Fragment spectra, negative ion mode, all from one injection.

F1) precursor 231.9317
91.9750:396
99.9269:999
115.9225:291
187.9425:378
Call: Likely inorganic or metal-containing ion. (p = 0.65). Eluted at 9.9 min. Collision energy 53.

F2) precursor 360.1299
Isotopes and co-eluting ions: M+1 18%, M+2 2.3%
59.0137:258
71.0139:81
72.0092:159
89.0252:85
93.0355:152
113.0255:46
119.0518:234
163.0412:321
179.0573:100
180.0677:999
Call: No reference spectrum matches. No confident formula. Precursor loses C6H12O6 to 180.0677. Eluted at 10.0 min. Collision energy 53.

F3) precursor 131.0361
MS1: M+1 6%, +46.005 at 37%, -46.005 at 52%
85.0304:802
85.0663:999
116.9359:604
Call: Ion formula probably C6H3N4-. Eluted at 10.0 min. Collision energy 53.

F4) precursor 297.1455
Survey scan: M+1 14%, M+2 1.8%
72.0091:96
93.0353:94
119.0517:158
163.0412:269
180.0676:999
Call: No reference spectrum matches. Ranked ion formulas (unconfirmed): C14H21N2O5-, score 0.70. If right, neutral C14H22N2O5, [M-H]-. If C14H21N2O5-: fragment formulas: 180.0676 C9H10NO3-, 163.0412 C9H7O3-, 93.0353 C6H5O-, 72.0091 C2H2NO2-. Eluted at 10.0 min. Collision energy 53.

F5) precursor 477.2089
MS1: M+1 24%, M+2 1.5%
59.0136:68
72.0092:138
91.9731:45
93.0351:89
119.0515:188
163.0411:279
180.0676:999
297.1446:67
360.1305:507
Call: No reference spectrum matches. No confident formula. Eluted at 10.0 min. Collision energy 53.

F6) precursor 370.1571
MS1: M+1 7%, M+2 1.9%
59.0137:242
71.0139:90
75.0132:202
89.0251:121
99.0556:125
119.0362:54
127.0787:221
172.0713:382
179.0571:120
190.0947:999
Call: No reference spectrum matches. No confident formula. Precursor loses C6H12O6 to 190.0947. Eluted at 10.0 min. Collision energy 53.

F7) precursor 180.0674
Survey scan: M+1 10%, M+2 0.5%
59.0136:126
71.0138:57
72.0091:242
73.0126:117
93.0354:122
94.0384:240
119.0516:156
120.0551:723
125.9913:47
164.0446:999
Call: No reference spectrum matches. No confident formula. Eluted at 10.1 min. Collision energy 53.

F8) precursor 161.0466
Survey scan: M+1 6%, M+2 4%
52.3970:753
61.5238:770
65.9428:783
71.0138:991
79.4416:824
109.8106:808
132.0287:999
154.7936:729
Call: Ion formula probably C7H5N4O-. This ion alone may not settle the call. Some main peaks are unassigned, so the spectrum may be mixed. Eluted at 10.1 min. Collision energy 53.

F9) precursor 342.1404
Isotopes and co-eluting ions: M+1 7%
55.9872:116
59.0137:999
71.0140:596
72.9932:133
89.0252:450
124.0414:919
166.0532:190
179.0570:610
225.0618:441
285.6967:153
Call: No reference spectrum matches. No confident formula. Eluted at 10.1 min. Collision energy 53.

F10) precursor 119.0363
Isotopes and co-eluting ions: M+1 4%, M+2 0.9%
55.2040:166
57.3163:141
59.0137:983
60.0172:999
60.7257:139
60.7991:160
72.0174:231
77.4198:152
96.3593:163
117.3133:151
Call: Ion formula probably C5H3N4-. This ion alone may not settle the call. Some main peaks are unassigned, so the spectrum may be mixed. Eluted at 10.2 min. Collision energy 53.

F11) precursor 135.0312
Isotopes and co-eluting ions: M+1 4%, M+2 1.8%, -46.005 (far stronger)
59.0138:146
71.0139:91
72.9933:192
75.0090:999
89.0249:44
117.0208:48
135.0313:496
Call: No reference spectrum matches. No confident formula. Eluted at 10.2 min. Collision energy 53.

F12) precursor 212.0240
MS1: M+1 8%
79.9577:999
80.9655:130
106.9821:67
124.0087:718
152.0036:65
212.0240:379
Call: Probably not a sample metabolite as such: calcium adduct ion, CaC7H10NO4-. (p = 0.61). Eluted at 10.2 min. Collision energy 53.

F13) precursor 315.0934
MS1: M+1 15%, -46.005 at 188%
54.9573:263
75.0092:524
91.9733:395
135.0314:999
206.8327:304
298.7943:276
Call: Ion formula probably C10H19O11-. This ion alone may not settle the call. Some main peaks are unassigned, so the spectrum may be mixed. Eluted at 10.3 min. Collision energy 53.

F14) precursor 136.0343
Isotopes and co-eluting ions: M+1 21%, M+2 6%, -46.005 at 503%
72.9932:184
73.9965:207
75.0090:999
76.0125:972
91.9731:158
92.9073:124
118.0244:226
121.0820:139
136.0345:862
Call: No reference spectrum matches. No confident formula. Precursor loses H2O to 118.0244. Eluted at 10.3 min. Collision energy 53.

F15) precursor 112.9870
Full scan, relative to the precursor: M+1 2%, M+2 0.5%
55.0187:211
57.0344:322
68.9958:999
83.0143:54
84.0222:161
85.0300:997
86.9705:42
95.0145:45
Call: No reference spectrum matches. No confident formula. Eluted at 10.3 min. Collision energy 53.

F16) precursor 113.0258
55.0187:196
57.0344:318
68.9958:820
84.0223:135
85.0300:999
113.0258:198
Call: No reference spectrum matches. No confident formula. The spectrum may be mixed. Eluted at 10.3 min. Collision energy 53.

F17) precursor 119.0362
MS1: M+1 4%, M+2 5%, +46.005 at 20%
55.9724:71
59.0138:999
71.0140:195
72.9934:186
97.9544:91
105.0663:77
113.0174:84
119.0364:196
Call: Ion formula probably C5H3N4-. This ion alone may not settle the call. Some main peaks are unassigned, so the spectrum may be mixed. Eluted at 10.3 min. Collision energy 53.

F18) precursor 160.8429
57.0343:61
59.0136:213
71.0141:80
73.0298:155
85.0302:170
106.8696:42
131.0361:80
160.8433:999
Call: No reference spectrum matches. No confident formula. The spectrum may be mixed. Eluted at 10.3 min. Collision energy 53.

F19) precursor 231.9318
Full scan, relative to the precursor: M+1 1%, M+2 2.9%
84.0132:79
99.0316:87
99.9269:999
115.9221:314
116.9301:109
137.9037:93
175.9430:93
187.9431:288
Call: Likely inorganic or metal-containing ion. (p = 0.80). Eluted at 10.4 min. Collision energy 53.

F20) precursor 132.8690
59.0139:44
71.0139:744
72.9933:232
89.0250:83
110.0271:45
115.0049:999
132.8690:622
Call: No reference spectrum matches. No confident formula. The spectrum may be mixed. Eluted at 10.4 min. Collision energy 53.

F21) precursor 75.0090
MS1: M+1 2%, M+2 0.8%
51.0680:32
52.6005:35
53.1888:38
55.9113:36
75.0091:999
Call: Composition C2H3O3-; not identified further. A better scan would help confirm this. Eluted at 10.4 min. Collision energy 53.

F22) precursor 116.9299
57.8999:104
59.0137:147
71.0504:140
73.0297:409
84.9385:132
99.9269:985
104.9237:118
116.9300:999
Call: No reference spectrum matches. No confident formula. Eluted at 10.5 min. Collision energy 53.

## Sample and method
Sample origin: Rattus norvegicus
Instrument: Thermo Q Exactive Orbitrap
Preparation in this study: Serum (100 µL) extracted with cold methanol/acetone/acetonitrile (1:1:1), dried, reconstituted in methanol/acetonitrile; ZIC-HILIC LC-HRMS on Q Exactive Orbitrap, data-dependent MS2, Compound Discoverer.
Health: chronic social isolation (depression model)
Time: 3 weeks treatment
Material: serum
Treatment: vehicle (saline)
Sample: group: Chronic social isolation
Title: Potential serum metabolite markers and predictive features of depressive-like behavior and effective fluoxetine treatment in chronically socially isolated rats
